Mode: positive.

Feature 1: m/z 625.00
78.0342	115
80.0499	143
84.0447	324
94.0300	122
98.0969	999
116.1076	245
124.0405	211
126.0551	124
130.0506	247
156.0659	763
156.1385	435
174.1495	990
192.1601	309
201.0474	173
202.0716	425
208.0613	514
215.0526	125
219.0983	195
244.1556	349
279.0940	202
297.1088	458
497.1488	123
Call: Likely inorganic or metal-containing ion. A better scan would help confirm this. (p = 0.78). Eluted at 0.7 min.

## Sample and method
Source given for the study: cover crops
Setting: hydroponic
Material: root exudate
Method: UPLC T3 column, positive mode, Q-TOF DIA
Dataset: CoverCrop RootExudates LCMS/MS DIA
